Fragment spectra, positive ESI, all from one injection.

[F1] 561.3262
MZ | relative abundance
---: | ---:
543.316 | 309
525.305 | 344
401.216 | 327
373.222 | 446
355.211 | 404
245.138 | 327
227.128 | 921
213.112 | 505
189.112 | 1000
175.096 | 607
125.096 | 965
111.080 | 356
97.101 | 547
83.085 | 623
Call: Tentative composition C28H49O11+. RT = 330 s.
Peak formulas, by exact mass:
  83.085 C6H11+
  97.101 C7H13+
  111.080 C7H11O+
  125.096 C8H13O+
  175.096 C8H15O4+
  189.112 C9H17O4+
  213.112 C11H17O4+
  227.128 C12H19O4+
  245.138 C12H21O5+
  355.211 C19H31O6+
  373.222 C19H33O7+
  401.216 C20H33O8+
  525.305 C28H45O9+
  543.316 C28H47O10+

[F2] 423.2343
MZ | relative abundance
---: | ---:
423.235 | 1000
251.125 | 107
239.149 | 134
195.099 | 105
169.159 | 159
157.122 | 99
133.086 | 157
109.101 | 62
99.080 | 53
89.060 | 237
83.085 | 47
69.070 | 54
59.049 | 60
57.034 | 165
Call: C21H36NaO7+; most likely C21H36O7 as [M+Na]+. No structure assigned. This scan alone may not settle the call. RT = 331 s.
Peak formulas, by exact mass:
  57.034 C3H5O+
  59.049 C3H7O+
  69.070 C5H9+
  83.085 C6H11+
  89.060 C4H9O2+
  99.080 C6H11O+
  109.101 C8H13+
  157.122 C9H17O2+
  169.159 C11H21O+
  195.099 C9H16NaO3+
  239.149 C10H23O6+
  251.125 C12H20NaO4+
  423.235 C21H36NaO7+ precursor

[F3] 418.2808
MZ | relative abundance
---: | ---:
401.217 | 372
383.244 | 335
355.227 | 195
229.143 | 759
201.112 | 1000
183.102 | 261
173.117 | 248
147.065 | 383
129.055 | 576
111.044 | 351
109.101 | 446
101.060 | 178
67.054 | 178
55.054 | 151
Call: Tentative composition C21H40NO7+. RT = 333 s.
Peak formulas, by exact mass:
  55.054 C4H7+
  67.054 C5H7+
  101.060 C5H9O2+
  109.101 C8H13+
  111.044 C6H7O2+
  129.055 C6H9O3+
  147.065 C6H11O4+
  173.117 C9H17O3+
  183.102 C10H15O3+
  201.112 C10H17O4+
  229.143 C12H21O4+
  383.244 C21H35O6+

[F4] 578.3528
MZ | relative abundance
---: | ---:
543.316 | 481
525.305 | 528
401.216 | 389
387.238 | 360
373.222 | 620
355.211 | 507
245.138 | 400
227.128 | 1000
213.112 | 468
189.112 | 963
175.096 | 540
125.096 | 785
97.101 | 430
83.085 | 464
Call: Tentative composition C28H52NO11+. RT = 330 s.
Peak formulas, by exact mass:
  83.085 C6H11+
  97.101 C7H13+
  125.096 C8H13O+
  175.096 C8H15O4+
  189.112 C9H17O4+
  213.112 C11H17O4+
  227.128 C12H19O4+
  245.138 C12H21O5+
  355.211 C19H31O6+
  373.222 C19H33O7+
  387.238 C20H35O7+
  401.216 C20H33O8+
  525.305 C28H45O9+
  543.316 C28H47O10+

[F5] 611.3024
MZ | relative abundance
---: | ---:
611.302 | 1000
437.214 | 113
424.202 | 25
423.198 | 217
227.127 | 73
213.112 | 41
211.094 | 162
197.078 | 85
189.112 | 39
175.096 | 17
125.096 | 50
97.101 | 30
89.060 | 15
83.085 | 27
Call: Tentative composition C29H48NaO12+. RT = 336 s.
Peak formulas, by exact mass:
  83.085 C6H11+
  89.060 C4H9O2+
  97.101 C7H13+
  125.096 C8H13O+
  175.096 C8H15O4+
  189.112 C9H17O4+
  197.078 C8H14NaO4+
  211.094 C9H16NaO4+
  213.112 C11H17O4+
  227.127 C12H19O4+
  423.198 C20H32NaO8+
  437.214 C21H34NaO8+
  611.302 C29H48NaO12+ precursor

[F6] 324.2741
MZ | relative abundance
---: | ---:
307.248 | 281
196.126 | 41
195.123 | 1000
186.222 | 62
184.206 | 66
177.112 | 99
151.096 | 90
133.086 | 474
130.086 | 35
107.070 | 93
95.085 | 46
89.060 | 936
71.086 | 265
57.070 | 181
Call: [M+NH4]+ of C16H34O5; best candidate, uncertain: CCCCCCCCOCCOCCOCCOCCO. RT = 338 s.
Candidates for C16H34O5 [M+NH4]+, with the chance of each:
  CCCCCCCCOCCOCCOCCOCCO, p=64%
  other, p=36%
Peak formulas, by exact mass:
  57.070 C4H9+
  71.086 C5H11+
  89.060 C4H9O2+
  95.085 C7H11+
  107.070 C4H11O3+
  151.096 C6H15O4+
  177.112 C8H17O4+
  186.222 C12H28N+
  195.123 C8H19O5+
  307.248 C16H35O5+

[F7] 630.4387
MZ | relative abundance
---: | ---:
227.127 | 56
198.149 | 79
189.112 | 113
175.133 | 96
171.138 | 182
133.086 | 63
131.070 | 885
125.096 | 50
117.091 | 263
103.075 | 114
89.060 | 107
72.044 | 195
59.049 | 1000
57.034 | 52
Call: Tentative composition C30H64NO12+. RT = 331 s.
Peak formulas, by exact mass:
  57.034 C3H5O+
  59.049 C3H7O+
  89.060 C4H9O2+
  103.075 C5H11O2+
  117.091 C6H13O2+
  125.096 C8H13O+
  131.070 C6H11O3+
  171.138 C10H19O2+
  175.133 C9H19O3+
  189.112 C9H17O4+
  198.149 C11H20NO2+
  227.127 C12H19O4+

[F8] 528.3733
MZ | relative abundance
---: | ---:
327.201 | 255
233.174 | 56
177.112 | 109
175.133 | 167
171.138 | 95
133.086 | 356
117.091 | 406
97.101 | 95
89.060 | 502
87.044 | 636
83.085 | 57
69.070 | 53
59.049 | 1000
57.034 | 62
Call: Tentative composition C25H54NO10+. Another ion of the same compound would help confirm this. RT = 332 s.
Peak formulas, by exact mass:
  57.034 C3H5O+
  59.049 C3H7O+
  69.070 C5H9+
  83.085 C6H11+
  87.044 C4H7O2+
  89.060 C4H9O2+
  97.101 C7H13+
  117.091 C6H13O2+
  171.138 C10H19O2+
  175.133 C9H19O3+
  177.112 C8H17O4+
  233.174 C12H25O4+
  327.201 C14H31O8+

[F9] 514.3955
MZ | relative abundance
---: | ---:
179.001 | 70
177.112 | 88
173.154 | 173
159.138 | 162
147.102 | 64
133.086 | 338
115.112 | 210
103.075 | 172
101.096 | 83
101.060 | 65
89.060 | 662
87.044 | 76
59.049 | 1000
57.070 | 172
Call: Tentative composition C25H56NO9+. RT = 344 s.
Peak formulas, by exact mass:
  57.070 C4H9+
  59.049 C3H7O+
  87.044 C4H7O2+
  89.060 C4H9O2+
  101.060 C5H9O2+
  101.096 C6H13O+
  103.075 C5H11O2+
  115.112 C7H15O+
  147.102 C7H15O3+
  159.138 C9H19O2+
  173.154 C10H21O2+
  177.112 C8H17O4+

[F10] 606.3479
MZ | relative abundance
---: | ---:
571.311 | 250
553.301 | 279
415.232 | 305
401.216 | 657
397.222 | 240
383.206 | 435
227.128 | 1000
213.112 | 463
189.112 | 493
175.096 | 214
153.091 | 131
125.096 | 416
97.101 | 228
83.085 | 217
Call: Tentative composition C29H52NO12+. RT = 336 s.
Peak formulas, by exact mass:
  83.085 C6H11+
  97.101 C7H13+
  125.096 C8H13O+
  153.091 C9H13O2+
  175.096 C8H15O4+
  189.112 C9H17O4+
  213.112 C11H17O4+
  227.128 C12H19O4+
  383.206 C20H31O7+
  397.222 C21H33O7+
  401.216 C20H33O8+
  415.232 C21H35O8+
  553.301 C29H45O10+
  571.311 C29H47O11+

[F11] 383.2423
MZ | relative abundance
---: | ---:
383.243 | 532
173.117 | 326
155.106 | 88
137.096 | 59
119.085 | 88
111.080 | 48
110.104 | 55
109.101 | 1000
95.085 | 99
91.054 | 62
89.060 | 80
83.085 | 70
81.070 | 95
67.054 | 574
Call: Tentative composition C21H35O6+. Another ion of the same compound would help confirm this. RT = 330 s.
Peak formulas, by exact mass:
  67.054 C5H7+
  81.070 C6H9+
  83.085 C6H11+
  91.054 C7H7+
  95.085 C7H11+
  109.101 C8H13+
  111.080 C7H11O+
  119.085 C9H11+
  137.096 C9H13O+
  155.106 C9H15O2+
  173.117 C9H17O3+
  383.243 C21H35O6+ precursor

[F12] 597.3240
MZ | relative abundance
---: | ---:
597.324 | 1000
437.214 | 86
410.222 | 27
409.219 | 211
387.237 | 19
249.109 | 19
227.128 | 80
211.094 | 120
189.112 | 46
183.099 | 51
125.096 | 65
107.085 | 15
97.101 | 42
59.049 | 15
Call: Tentative composition C29H50NaO11+. RT = 342 s.
Peak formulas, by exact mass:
  59.049 C3H7O+
  97.101 C7H13+
  107.085 C8H11+
  125.096 C8H13O+
  183.099 C8H16NaO3+
  189.112 C9H17O4+
  211.094 C9H16NaO4+
  227.128 C12H19O4+
  249.109 C12H18NaO4+
  387.237 C20H35O7+
  409.219 C20H34NaO7+
  437.214 C21H34NaO8+
  597.324 C29H50NaO11+ precursor

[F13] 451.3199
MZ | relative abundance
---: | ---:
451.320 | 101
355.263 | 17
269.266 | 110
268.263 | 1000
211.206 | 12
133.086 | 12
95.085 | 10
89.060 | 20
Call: C22H47N2O5S+; most likely C22H46N2O5S as [M+H]+. No structure assigned. RT = 343 s.
Candidates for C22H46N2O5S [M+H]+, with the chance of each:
  CCCCCCCCCCCCCC(=O)NCCC[N+](C)(C)CC(O)CS(=O)(=O)[O-], p=49%
  other, p=51%
Peak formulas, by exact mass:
  268.263 C17H34NO+
  451.320 C22H47N2O5S+ precursor

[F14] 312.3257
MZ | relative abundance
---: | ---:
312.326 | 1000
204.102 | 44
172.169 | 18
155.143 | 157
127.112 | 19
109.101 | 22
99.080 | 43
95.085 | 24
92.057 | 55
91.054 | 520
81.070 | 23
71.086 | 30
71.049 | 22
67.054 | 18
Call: The ion is C20H42NO+. This scan alone may not settle the call. RT = 341 s

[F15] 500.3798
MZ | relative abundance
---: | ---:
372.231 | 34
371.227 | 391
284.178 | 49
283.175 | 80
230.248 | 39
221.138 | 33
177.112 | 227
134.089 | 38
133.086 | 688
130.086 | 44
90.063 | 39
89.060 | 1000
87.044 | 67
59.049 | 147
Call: [M+NH4]+ of C24H50O9; best candidate, uncertain: CCCCCCCCOCCOCCOCCOCCOCCOCCOCCOCCO. RT = 339 s.
Candidates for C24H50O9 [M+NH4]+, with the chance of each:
  CCCCCCCCOCCOCCOCCOCCOCCOCCOCCOCCO, p=61%
  other, p=39%
Peak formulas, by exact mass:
  59.049 C3H7O+
  87.044 C4H7O2+
  89.060 C4H9O2+
  177.112 C8H17O4+
  283.175 C12H27O7+
  371.227 C16H35O9+

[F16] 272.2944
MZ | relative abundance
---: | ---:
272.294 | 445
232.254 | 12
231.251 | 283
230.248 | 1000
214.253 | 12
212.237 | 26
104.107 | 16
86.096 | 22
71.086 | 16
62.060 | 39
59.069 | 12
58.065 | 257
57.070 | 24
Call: C17H38NO+; most likely C17H38NO as [M]+. No structure assigned. Class: Organonitrogen compounds. RT = 333 s.
Peak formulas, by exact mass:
  58.065 C3H8N+
  230.248 C14H32NO+
  272.294 C17H38NO+ precursor

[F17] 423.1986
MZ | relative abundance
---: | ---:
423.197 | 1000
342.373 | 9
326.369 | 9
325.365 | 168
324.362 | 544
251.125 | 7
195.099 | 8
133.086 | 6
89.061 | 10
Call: Tentative composition C20H32NaO8+. This scan alone may not settle the call. RT = 335 s

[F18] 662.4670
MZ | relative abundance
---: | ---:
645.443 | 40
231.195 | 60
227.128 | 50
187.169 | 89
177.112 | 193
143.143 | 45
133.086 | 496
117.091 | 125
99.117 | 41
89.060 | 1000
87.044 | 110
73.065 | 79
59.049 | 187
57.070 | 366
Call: [M+NH4]+ of C31H64O13; best candidate, uncertain: CCCCCCCOCCOCCOCCOCCOCCOCCOCCOCCOCCOCCOCCOCCO. This scan alone may not settle the call. RT = 328 s.
Candidates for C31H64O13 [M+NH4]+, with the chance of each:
  CCCCCCCOCCOCCOCCOCCOCCOCCOCCOCCOCCOCCOCCOCCO, p=53%
  other, p=47%
Peak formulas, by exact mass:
  57.070 C4H9+
  59.049 C3H7O+
  73.065 C4H9O+
  87.044 C4H7O2+
  89.060 C4H9O2+
  99.117 C7H15+
  117.091 C6H13O2+
  143.143 C9H19O+
  177.112 C8H17O4+
  187.169 C11H23O2+
  227.128 C12H19O4+
  231.195 C13H27O3+
  645.443 C31H65O13+

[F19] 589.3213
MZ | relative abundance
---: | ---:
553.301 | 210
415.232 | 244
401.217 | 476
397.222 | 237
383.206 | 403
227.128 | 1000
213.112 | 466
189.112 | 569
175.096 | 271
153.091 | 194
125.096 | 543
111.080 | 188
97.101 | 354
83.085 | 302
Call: Tentative composition C29H49O12+. RT = 336 s.
Peak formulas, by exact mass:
  83.085 C6H11+
  97.101 C7H13+
  111.080 C7H11O+
  125.096 C8H13O+
  153.091 C9H13O2+
  175.096 C8H15O4+
  189.112 C9H17O4+
  213.112 C11H17O4+
  227.128 C12H19O4+
  383.206 C20H31O7+
  397.222 C21H33O7+
  401.217 C20H33O8+
  415.232 C21H35O8+
  553.301 C29H45O10+

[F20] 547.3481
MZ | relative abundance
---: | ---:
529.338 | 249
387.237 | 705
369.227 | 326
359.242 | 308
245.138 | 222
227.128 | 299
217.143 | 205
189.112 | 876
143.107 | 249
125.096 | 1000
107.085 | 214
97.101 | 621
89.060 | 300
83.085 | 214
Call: C28H51O10+; most likely C28H50O10 as [M+H]+. No structure assigned. RT = 335 s.
Peak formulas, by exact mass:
  83.085 C6H11+
  89.060 C4H9O2+
  97.101 C7H13+
  107.085 C8H11+
  125.096 C8H13O+
  143.107 C8H15O2+
  189.112 C9H17O4+
  217.143 C11H21O4+
  227.128 C12H19O4+
  245.138 C12H21O5+
  359.242 C19H35O6+
  369.227 C20H33O6+
  387.237 C20H35O7+
  529.338 C28H49O9+

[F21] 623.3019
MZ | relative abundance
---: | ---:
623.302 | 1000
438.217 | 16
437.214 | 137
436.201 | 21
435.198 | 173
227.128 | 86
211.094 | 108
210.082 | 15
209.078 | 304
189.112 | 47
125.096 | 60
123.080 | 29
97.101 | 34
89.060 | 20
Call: Tentative composition C30H48NaO12+. RT = 339 s.
Peak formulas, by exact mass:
  89.060 C4H9O2+
  97.101 C7H13+
  123.080 C8H11O+
  125.096 C8H13O+
  189.112 C9H17O4+
  209.078 C9H14NaO4+
  211.094 C9H16NaO4+
  227.128 C12H19O4+
  435.198 C21H32NaO8+
  437.214 C21H34NaO8+
  623.302 C30H48NaO12+ precursor

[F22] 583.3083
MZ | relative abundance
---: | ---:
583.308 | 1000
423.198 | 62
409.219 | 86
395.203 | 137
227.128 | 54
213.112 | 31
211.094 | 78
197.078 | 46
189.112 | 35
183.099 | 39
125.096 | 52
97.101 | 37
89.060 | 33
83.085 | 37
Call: Tentative composition C28H48NaO11+. RT = 329 s.
Peak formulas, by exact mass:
  83.085 C6H11+
  89.060 C4H9O2+
  97.101 C7H13+
  125.096 C8H13O+
  183.099 C8H16NaO3+
  189.112 C9H17O4+
  197.078 C8H14NaO4+
  211.094 C9H16NaO4+
  213.112 C11H17O4+
  227.128 C12H19O4+
  395.203 C19H32NaO7+
  409.219 C20H34NaO7+
  423.198 C20H32NaO8+
  583.308 C28H48NaO11+ precursor

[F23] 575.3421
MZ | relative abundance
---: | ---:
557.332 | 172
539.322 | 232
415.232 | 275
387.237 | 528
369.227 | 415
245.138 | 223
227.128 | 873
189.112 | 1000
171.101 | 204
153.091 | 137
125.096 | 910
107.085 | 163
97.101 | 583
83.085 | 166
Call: Tentative composition C29H51O11+. RT = 342 s.
Peak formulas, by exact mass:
  83.085 C6H11+
  97.101 C7H13+
  107.085 C8H11+
  125.096 C8H13O+
  153.091 C9H13O2+
  171.101 C9H15O3+
  189.112 C9H17O4+
  227.128 C12H19O4+
  245.138 C12H21O5+
  369.227 C20H33O6+
  387.237 C20H35O7+
  415.232 C21H35O8+
  539.322 C29H47O9+
  557.332 C29H49O10+

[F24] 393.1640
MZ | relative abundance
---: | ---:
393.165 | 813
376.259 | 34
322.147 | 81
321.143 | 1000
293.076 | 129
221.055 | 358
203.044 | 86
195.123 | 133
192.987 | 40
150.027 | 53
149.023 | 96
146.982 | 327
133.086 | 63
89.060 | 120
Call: C15H31NaO8P+; most likely C15H31O8P as [M+Na]+. No structure assigned. Class: Organic phosphoric acids and derivatives. RT = 334 s.
Candidates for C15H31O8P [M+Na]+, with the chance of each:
  2-[bis(2-butoxyethoxy)phosphoryloxy]ethyl formate, CCCCOCCOP(=O)(OCCOC=O)OCCOCCCC, p=28%
  CCCCOCCOP(=O)(OCCOCCCC)OCCC(=O)O (in silico), p=13%
  other, p=59%
Peak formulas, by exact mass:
  89.060 C4H9O2+
  146.982 C2H5NaO4P+
  149.023 C8H5O3+
  195.123 C8H19O5+
  203.044 C6H13NaO4P+
  221.055 C6H15NaO5P+
  293.076 C9H19NaO7P+
  321.143 C12H27NaO6P+
  393.165 C15H31NaO8P+ precursor

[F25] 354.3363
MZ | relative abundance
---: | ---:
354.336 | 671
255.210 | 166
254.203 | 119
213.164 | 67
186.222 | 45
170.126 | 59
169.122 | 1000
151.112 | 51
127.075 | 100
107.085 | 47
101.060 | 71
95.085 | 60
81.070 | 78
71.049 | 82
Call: Tentative composition C22H44NO2+. RT = 345 s.
Peak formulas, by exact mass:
  71.049 C4H7O+
  81.070 C6H9+
  95.085 C7H11+
  101.060 C5H9O2+
  107.085 C8H11+
  127.075 C7H11O2+
  151.112 C10H15O+
  169.122 C10H17O2+
  186.222 C12H28N+
  354.336 C22H44NO2+ precursor

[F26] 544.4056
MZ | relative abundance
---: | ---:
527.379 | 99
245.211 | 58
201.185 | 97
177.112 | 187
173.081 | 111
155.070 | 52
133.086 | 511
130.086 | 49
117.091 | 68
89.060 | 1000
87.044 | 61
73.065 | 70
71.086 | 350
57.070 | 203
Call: [M+NH4]+ of C26H54O10; best candidate, uncertain: CCCCCCCCOCCOCCOCCOCCOCCOCCOCCOCCOCCO. RT = 345 s.
Candidates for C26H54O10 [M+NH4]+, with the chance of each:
  CCCCCCCCOCCOCCOCCOCCOCCOCCOCCOCCOCCO, p=57%
  CCCCC(CC)COCCOCCOCCOCCOCCOCCOCCOCCOCCO, p=7%
  other, p=36%
Peak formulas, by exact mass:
  57.070 C4H9+
  71.086 C5H11+
  73.065 C4H9O+
  87.044 C4H7O2+
  89.060 C4H9O2+
  117.091 C6H13O2+
  155.070 C8H11O3+
  173.081 C8H13O4+
  177.112 C8H17O4+
  201.185 C12H25O2+
  245.211 C14H29O3+
  527.379 C26H55O10+

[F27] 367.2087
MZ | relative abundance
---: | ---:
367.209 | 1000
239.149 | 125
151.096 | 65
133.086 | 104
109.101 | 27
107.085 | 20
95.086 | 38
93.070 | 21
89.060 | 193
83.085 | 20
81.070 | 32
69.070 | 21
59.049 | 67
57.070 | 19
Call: C18H32NaO6+; most likely C18H32O6 as [M+Na]+. No structure assigned. RT = 334 s.
Peak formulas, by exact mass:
  57.070 C4H9+
  59.049 C3H7O+
  69.070 C5H9+
  81.070 C6H9+
  83.085 C6H11+
  89.060 C4H9O2+
  93.070 C7H9+
  95.086 C7H11+
  107.085 C8H11+
  109.101 C8H13+
  151.096 C6H15O4+
  239.149 C10H23O6+
  367.209 C18H32NaO6+ precursor

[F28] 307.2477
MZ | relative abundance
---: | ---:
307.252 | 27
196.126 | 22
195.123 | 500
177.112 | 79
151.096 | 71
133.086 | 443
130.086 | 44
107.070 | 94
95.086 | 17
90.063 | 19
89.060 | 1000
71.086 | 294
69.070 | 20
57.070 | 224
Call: [M+H]+ of C16H34O5, probably CCCCCCCCOCCOCCOCCOCCO. Class: Organooxygen compounds. RT = 338 s.
Candidates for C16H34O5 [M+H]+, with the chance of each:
  CCCCCCCCOCCOCCOCCOCCO, p=82%
  other, p=18%
Peak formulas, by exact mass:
  57.070 C4H9+
  71.086 C5H11+
  89.060 C4H9O2+
  107.070 C4H11O3+
  151.096 C6H15O4+
  177.112 C8H17O4+
  195.123 C8H19O5+

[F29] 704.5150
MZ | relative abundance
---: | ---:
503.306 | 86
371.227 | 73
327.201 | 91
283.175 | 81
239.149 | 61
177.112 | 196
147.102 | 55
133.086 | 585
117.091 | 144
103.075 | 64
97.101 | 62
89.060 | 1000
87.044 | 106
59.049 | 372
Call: C34H74NO13+; most likely C34H70O13 as [M+NH4]+. No structure assigned. RT = 332 s.
Candidates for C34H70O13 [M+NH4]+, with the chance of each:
  CCCCCCCCCCC(O)COCCOCCOCCOCCOCCOCCOCCOCCOCCOCCOCCO, p=8%
  OCCCCCCCCCCCCOCCOCCOCCOCCOCCOCCOCCOCCOCCOCCOCCO (in silico), p=6%
  other, p=86%
Peak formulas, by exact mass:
  59.049 C3H7O+
  87.044 C4H7O2+
  89.060 C4H9O2+
  97.101 C7H13+
  103.075 C5H11O2+
  117.091 C6H13O2+
  147.102 C7H15O3+
  177.112 C8H17O4+
  239.149 C10H23O6+
  283.175 C12H27O7+
  327.201 C14H31O8+
  371.227 C16H35O9+
  503.306 C22H47O12+

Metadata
Source given for the study: built environment
Acquired on: Q Exactive
Preparation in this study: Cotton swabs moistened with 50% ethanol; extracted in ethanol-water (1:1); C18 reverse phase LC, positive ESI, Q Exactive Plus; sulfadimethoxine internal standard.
Material: linoleum surface swab
Extract: 50% ethanol
Setting: research building
Method: C18 positive ESI Q Exactive Plus
Surface location: elevatorFloor
Dataset: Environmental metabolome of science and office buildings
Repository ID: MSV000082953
